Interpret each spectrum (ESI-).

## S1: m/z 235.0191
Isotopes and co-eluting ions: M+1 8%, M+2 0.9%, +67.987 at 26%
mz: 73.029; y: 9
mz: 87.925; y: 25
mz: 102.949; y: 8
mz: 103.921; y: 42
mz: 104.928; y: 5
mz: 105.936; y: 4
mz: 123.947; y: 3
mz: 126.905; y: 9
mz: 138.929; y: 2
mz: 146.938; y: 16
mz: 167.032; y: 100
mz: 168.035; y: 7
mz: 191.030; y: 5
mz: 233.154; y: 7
Likely inorganic or metal-containing ion. Observed at 4.5 min. Collision energy 40.

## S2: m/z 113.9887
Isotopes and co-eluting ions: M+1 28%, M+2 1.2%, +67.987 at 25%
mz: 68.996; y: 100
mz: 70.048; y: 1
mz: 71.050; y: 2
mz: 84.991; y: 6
Likely Trifluoroacetic acid, O=C(O)C(F)(F)F (C2HF3O2, [M-H]-). Likely class: Carboxylic acids and derivatives. What was isolated is the M+1 isotope of that ion. Observed at 4.4 min. Collision energy 40.

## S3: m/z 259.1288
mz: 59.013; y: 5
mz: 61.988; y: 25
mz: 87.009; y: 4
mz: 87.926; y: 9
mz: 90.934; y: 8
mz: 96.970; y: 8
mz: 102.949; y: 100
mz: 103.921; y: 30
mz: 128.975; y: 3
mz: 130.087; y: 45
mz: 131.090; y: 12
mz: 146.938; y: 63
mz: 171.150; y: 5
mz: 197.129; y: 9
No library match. No confident formula. Precursor loses C5H7NO3 to 130.087. The spectrum may be mixed. Observed at 4.4 min. Collision energy 40.

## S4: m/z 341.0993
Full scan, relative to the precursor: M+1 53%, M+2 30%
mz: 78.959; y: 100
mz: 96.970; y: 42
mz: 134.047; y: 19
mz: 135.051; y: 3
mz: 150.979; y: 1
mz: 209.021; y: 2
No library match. No confident formula. Observed at 4.5 min. Collision energy 40.

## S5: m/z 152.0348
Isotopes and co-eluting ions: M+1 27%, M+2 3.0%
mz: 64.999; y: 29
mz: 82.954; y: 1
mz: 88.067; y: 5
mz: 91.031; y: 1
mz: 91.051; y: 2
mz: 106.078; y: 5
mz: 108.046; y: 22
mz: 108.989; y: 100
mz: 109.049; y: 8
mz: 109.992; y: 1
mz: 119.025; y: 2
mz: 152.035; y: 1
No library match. No confident formula. Precursor loses CO2 to 108.046. Observed at 4.5 min. Collision energy 40.

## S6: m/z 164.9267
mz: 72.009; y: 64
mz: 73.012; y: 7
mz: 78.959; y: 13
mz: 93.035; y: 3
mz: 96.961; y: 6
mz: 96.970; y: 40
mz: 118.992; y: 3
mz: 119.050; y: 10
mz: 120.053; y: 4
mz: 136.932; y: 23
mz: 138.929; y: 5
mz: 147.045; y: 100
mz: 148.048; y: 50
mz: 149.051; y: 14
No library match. No confident formula. The spectrum may be mixed. Observed at 4.5 min. Collision energy 40.

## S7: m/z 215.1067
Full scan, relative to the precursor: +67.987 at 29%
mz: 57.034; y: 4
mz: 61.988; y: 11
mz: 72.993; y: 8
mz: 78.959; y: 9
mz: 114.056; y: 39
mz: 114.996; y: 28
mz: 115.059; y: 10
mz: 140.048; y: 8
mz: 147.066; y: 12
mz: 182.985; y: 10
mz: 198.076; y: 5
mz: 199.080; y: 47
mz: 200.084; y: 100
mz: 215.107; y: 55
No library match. No confident formula. Observed at 4.4 min. Collision energy 40.

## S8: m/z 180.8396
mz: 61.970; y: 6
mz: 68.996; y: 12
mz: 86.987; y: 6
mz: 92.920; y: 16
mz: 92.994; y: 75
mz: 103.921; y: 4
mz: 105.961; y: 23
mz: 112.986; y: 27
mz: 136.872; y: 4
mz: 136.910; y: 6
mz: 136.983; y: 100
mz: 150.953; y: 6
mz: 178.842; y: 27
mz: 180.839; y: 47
Likely inorganic or metal-containing ion. The spectrum may be mixed. Observed at 4.5 min. Collision energy 40.

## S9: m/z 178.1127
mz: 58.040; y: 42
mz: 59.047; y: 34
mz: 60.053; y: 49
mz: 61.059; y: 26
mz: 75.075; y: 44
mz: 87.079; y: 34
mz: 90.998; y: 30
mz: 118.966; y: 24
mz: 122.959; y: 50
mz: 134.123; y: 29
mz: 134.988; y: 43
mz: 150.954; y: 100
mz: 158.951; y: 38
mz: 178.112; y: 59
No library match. No confident formula. The spectrum may be mixed. Observed at 4.4 min. Collision energy 40.

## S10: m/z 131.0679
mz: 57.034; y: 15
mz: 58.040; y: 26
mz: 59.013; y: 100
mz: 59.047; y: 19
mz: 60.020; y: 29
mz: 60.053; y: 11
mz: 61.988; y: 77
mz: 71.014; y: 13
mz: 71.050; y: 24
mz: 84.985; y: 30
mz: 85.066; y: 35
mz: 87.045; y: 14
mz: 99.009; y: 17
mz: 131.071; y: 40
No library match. No confident formula. The spectrum may be mixed. Observed at 4.5 min. Collision energy 40.

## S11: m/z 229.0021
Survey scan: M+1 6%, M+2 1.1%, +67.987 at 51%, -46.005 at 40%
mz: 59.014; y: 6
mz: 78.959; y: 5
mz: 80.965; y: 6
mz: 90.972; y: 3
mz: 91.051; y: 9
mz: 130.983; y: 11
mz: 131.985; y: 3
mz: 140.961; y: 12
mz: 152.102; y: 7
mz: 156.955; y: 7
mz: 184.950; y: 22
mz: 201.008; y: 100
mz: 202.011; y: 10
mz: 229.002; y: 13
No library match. Ranked ion formulas (unconfirmed): C5H9O8S- (36% of fragment height). Precursor loses CO to 201.008. Observed at 4.5 min. Collision energy 40.

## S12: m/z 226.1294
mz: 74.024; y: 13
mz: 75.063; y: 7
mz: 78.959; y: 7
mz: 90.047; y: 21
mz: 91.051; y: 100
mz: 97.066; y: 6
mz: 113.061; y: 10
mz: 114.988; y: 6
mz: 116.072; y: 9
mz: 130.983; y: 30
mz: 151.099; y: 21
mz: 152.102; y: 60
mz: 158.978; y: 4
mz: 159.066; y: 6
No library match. No confident formula. Precursor loses C2H5NO2 to 151.099. Observed at 4.4 min. Collision energy 40.

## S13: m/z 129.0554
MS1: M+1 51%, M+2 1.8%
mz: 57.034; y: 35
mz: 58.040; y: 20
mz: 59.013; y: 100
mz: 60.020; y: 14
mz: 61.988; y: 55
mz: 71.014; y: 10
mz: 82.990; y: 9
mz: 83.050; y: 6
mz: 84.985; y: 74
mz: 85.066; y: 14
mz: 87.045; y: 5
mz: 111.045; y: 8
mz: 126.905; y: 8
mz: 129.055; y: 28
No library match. No confident formula. Precursor loses CO2 to 85.066. Observed at 4.5 min. Collision energy 40.

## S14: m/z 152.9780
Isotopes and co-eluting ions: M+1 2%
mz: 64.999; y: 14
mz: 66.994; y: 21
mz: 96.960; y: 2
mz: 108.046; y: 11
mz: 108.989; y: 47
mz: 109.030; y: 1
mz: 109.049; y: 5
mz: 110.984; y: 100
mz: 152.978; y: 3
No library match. No confident formula. Precursor loses CO2 to 108.989. Observed at 4.5 min. Collision energy 40.

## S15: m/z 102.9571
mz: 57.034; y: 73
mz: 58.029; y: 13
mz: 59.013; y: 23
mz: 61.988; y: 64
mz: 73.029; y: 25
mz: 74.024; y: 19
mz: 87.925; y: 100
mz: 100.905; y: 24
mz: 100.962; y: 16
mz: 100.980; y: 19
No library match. No confident formula. The spectrum may be mixed. Observed at 4.5 min. Collision energy 40.

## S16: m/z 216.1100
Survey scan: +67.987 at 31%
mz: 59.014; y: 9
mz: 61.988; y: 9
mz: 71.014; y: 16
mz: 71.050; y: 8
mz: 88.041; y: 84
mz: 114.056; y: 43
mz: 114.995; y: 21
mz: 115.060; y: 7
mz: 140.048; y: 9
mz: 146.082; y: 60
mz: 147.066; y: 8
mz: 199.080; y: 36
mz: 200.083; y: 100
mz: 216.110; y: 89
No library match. No confident formula. Observed at 4.4 min. Collision energy 40.

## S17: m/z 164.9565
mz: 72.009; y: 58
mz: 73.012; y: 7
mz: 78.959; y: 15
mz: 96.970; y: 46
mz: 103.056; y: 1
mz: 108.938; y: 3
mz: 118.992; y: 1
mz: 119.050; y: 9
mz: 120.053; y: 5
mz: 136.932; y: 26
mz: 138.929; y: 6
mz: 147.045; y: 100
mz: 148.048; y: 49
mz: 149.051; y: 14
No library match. No confident formula. The spectrum may be mixed. Observed at 4.5 min. Collision energy 40.

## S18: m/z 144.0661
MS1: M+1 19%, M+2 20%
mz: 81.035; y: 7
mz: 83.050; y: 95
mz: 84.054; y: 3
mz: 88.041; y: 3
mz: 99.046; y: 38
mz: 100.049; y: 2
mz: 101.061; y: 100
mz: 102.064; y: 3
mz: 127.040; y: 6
[M-H]- of C6H11NO3; best candidate, uncertain: adipamic acid, NC(=O)CCCCC(=O)O. Observed at 4.5 min. Collision energy 40.
Candidates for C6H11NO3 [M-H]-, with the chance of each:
  adipamic acid, NC(=O)CCCCC(=O)O (0.63)
  other (0.37)
Peak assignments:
  81.035: C5H5O-
  83.050: C5H7O-
  99.046: C5H7O2-
  101.061: C5H9O2-
  127.040: C6H7O3-

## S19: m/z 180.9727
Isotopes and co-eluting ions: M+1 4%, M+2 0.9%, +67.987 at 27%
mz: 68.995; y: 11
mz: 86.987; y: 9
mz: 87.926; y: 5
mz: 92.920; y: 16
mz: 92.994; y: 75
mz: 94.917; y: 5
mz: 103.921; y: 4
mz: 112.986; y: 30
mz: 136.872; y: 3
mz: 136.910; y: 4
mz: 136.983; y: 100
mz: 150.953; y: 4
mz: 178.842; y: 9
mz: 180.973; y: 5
Likely inorganic or metal-containing ion. Observed at 4.5 min. Collision energy 40.

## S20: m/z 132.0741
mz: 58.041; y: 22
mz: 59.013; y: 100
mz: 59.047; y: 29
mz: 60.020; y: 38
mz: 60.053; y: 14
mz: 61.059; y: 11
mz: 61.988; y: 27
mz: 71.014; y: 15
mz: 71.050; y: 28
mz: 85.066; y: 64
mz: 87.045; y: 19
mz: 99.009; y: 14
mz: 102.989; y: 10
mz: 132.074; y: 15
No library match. No confident formula. The spectrum may be mixed. Observed at 4.5 min. Collision energy 40.

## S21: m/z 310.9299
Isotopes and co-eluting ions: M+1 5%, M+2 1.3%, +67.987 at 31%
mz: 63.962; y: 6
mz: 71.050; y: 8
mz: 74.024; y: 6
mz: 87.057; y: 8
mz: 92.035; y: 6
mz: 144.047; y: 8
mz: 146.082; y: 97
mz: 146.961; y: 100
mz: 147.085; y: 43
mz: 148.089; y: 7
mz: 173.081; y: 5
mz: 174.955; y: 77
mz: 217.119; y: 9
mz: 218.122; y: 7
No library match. No confident formula. Observed at 4.4 min. Collision energy 40.

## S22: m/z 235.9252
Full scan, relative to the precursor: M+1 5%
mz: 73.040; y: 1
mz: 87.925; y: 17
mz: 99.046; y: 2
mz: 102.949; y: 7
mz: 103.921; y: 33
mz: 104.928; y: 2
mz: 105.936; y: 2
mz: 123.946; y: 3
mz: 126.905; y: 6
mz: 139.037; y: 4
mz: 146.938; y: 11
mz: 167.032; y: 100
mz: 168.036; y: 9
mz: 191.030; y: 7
Likely inorganic or metal-containing ion. A better scan would help confirm this. Observed at 4.5 min. Collision energy 40.

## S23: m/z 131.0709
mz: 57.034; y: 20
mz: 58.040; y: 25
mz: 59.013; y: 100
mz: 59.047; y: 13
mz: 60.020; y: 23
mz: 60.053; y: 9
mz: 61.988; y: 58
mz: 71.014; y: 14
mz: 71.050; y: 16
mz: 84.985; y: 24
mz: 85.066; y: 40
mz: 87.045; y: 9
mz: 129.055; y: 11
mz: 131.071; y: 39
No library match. No confident formula. Precursor loses CH2O2 to 85.066. The spectrum may be mixed. Observed at 4.5 min. Collision energy 40.

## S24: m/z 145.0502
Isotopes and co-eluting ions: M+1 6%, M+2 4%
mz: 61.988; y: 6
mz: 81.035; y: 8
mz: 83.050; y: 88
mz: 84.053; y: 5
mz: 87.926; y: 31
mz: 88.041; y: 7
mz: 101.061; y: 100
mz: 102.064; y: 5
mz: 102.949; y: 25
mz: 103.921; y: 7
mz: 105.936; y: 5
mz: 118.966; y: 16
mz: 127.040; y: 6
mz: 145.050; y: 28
Best ion formula, uncertain: C6H9O4-. The call may need more than this one scan. Observed at 4.5 min. Collision energy 40.
Peak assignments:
  81.035: C5H5O-
  83.050: C5H7O-
  101.061: C5H9O2-
  127.040: C6H7O3-
  145.050: precursor

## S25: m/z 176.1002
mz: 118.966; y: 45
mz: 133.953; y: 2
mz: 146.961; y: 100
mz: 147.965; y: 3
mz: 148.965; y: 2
Best ion formula, uncertain: C8H15O4-. What was isolated is the M+1 isotope of that ion. The spectrum may be mixed. Observed at 4.4 min. Collision energy 40.

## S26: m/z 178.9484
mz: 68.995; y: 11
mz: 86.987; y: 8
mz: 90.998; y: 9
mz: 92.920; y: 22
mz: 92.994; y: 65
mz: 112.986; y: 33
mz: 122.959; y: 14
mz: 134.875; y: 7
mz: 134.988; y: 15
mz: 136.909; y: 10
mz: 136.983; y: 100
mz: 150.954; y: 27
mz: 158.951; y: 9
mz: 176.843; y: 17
Likely inorganic or metal-containing ion. The spectrum may be mixed. Observed at 4.5 min. Collision energy 40.

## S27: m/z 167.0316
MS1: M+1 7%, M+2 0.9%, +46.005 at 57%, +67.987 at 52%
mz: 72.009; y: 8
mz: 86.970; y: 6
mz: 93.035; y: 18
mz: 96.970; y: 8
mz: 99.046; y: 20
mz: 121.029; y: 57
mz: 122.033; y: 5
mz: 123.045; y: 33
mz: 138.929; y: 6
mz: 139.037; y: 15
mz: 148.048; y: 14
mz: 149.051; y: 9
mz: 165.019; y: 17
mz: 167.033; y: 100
Best ion formula, uncertain: C6H8NaO4-. This ion alone may not settle the call. Observed at 4.5 min. Collision energy 40.

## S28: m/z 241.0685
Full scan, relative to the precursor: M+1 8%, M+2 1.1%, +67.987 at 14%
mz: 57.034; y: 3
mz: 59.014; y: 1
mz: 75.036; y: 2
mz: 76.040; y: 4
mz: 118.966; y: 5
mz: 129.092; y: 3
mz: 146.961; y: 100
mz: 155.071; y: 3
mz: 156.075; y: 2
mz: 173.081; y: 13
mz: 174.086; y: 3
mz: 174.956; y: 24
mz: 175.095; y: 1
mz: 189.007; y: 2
Ion formula C9H14NaO6-; adduct and structure open. This ion alone may not settle the call. Some main peaks are unassigned, so the spectrum may be mixed. Observed at 4.4 min. Collision energy 40.

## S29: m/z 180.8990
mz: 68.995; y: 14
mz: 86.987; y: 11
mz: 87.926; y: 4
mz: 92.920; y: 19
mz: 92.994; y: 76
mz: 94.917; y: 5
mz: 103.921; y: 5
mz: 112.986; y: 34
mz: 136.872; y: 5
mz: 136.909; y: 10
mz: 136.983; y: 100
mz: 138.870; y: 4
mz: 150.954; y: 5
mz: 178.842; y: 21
Likely inorganic or metal-containing ion. The spectrum may be mixed. Observed at 4.5 min. Collision energy 40.

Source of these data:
Source: Caenorhabditis elegans
Treatment: heat shock
Method: negative mode
Fraction: 4-4.5 min
This injection: fractionation: fraction 4-4.5 min
Data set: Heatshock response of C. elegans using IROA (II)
